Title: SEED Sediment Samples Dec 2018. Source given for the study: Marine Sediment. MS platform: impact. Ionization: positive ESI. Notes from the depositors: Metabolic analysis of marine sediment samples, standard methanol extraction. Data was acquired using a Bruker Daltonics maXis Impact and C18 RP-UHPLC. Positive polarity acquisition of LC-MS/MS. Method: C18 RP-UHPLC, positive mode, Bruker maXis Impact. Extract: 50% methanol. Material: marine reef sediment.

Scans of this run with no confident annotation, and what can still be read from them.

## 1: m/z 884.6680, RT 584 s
227.1998 / 100 "C14H27O2+"; 228.2023 / 27; 884.6589 / 9 "C46H94NO14+ (precursor)"; 384.7416 / 9; 284.8143 / 7; 546.6393 / 4; 190.8986 / 4
Call: Tentative composition C46H94NO14+. This ion alone may not settle the call.

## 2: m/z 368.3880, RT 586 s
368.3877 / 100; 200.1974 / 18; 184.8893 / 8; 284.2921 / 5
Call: Tentative composition C24H50NO+. This scan alone may not settle the call.

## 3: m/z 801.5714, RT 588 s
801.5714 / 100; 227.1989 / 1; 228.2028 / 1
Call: The ion is C42H82NaO12+. This ion alone may not settle the call.

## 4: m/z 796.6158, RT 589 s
227.1997 / 100 "C14H27O2+"; 228.2034 / 14; 796.6138 / 8 "C42H86NO12+ (precursor)"; 190.9010 / 8; 284.8106 / 3; 359.2780 / 3; 342.7737 / 3; 191.9021 / 3; 271.2249 / 2; 400.7328 / 2
Call: Likely CCCCCCCCCCCC(=O)OCCOCCOCCOCCOCCOCCOCCOCCOCCOC(=O)CCCCCCCCCCC or a close isomer (C42H82O12, [M+NH4]+).
Structure candidates for C42H82O12 [M+NH4]+, most likely first: 0.73 CCCCCCCCCCCC(=O)OCCOCCOCCOCCOCCOCCOCCOCCOCCOC(=O)CCCCCCCCCCC | 0.27 none of these

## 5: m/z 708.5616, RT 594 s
227.1995 / 100 "C14H27O2+"; 228.2039 / 16; 513.3348 / 5; 284.8128 / 4; 190.8989 / 3; 708.5618 / 3 "C38H78NO10+ (precursor)"; 229.2047 / 3; 342.7722 / 2; 256.8183 / 2; 227.1205 / 2
Call: Likely formula C38H74O10 ([M+NH4]+, ion C38H78NO10+). This scan alone may not settle the call.
Structure candidates for C38H74O10 [M+NH4]+, most likely first: 0.31 CCCCCCCCCCCC(=O)OCCOCCOCCOCCOCCOCCOCCOC(=O)CCCCCCCCCCC | 0.69 none of these

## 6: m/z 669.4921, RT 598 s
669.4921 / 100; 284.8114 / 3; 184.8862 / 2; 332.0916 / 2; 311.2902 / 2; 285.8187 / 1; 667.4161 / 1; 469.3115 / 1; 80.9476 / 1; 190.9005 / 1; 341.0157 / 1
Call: Tentative composition C36H70NaO9+. This ion alone may not settle the call.

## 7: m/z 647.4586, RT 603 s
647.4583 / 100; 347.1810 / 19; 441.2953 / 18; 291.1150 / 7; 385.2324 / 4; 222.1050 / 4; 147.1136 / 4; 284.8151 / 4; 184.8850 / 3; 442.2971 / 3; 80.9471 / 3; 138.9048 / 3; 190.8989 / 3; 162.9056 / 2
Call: The ion is C42H64O3P+. This scan alone may not settle the call.

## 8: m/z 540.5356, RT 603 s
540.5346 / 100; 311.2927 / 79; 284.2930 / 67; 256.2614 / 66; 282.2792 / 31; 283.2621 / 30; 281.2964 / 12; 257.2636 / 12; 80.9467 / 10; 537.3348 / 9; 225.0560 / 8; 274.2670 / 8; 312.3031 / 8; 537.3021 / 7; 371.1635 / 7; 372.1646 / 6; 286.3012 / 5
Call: The ion is C34H70NO3+. This scan alone may not settle the call.

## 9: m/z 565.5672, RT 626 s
282.2782 / 100 "C18H36NO+"; 310.3094 / 89 "C20H40NO+"; 299.3044 / 22 "C18H39N2O+"; 311.3128 / 22; 283.2817 / 19; 327.3350 / 19; 309.3252 / 16 "C20H41N2+"; 281.2927 / 12; 565.5674 / 7 "C36H73N2O2+ (precursor)"; 328.3386 / 4; 300.3080 / 4; 312.3154 / 3
Call: Likely N-[2-(hexadecanoylamino)ethyl]octadecanamide, CCCCCCCCCCCCCCCCCC(=O)NCCNC(=O)CCCCCCCCCCCCCCC or a close isomer (C36H72N2O2, [M+H]+). Class: Fatty Acyls.
Structure candidates for C36H72N2O2 [M+H]+, most likely first: 0.73 N-[2-(hexadecanoylamino)ethyl]octadecanamide, CCCCCCCCCCCCCCCCCC(=O)NCCNC(=O)CCCCCCCCCCCCCCC | 0.27 none of these

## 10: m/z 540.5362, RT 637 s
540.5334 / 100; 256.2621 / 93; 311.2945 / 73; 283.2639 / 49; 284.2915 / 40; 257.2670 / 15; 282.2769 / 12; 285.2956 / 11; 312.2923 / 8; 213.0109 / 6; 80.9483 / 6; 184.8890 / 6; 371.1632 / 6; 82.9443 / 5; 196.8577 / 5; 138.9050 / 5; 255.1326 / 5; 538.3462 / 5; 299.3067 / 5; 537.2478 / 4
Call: Tentative composition C34H70NO3+. This scan alone may not settle the call.

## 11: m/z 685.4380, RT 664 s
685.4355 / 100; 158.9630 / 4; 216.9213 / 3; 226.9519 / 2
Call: Tentative composition C42H63NaO4P+. This ion alone may not settle the call.

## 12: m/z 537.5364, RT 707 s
282.2783 / 100 "C18H36NO+"; 299.3047 / 21 "C18H39N2O+"; 283.2805 / 18; 281.2931 / 16; 256.2634 / 4 "C16H34NO+"; 300.3070 / 3; 311.2934 / 3; 284.2887 / 2; 162.9939 / 2; 535.3218 / 2
Call: Tentatively N-[2-(hexadecanoylamino)ethyl]hexadecanamide, CCCCCCCCCCCCCCCC(=O)NCCNC(=O)CCCCCCCCCCCCCCC or a related isomer (C34H68N2O2, [M+H]+).
Structure candidates for C34H68N2O2 [M+H]+, most likely first: 0.68 N-[2-(hexadecanoylamino)ethyl]hexadecanamide, CCCCCCCCCCCCCCCC(=O)NCCNC(=O)CCCCCCCCCCCCCCC | 0.32 none of these

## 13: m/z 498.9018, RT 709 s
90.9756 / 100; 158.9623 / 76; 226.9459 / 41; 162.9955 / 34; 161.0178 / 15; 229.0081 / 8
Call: Likely salt cluster ion: C7H3O10F6Na6+.

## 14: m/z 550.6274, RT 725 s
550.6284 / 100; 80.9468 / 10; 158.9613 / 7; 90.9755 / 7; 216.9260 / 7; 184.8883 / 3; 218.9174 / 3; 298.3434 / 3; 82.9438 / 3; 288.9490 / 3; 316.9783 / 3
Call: Reads as inorganic or metal-containing ion.

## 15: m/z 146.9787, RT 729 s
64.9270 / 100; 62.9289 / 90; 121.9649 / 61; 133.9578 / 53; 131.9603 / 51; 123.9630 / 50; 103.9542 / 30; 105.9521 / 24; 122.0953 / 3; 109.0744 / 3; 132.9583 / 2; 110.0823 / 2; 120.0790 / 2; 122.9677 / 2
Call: Reads as inorganic or metal-containing ion.

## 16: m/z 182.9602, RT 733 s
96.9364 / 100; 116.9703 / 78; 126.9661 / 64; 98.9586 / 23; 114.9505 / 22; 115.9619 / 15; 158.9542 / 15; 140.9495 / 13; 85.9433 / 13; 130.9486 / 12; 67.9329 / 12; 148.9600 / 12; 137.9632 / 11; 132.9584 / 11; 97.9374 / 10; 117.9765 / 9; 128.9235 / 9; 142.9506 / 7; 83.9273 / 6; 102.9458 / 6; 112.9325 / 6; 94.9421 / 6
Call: Reads as inorganic or metal-containing ion.

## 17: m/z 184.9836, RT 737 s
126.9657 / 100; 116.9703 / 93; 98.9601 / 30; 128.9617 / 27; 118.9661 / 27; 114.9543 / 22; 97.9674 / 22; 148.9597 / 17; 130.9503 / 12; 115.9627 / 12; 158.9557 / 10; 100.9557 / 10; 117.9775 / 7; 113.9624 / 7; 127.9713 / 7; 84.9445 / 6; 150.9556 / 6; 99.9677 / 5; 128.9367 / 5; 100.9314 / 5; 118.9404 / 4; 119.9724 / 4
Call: Reads as inorganic or metal-containing ion.

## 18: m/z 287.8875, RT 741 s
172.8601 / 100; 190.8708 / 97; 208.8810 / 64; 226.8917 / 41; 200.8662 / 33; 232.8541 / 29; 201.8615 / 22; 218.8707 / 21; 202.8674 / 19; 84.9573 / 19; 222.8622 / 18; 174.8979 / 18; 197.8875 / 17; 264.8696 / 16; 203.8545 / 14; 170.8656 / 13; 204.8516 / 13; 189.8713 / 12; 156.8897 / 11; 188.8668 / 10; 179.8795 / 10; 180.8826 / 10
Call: Reads as inorganic or metal-containing ion.

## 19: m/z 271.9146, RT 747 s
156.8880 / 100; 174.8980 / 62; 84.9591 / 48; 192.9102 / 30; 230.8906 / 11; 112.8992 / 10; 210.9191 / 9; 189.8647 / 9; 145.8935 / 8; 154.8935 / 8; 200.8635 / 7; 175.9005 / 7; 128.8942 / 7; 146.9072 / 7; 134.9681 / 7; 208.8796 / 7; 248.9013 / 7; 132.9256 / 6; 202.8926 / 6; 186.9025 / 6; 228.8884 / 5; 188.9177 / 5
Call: Reads as inorganic or metal-containing ion.
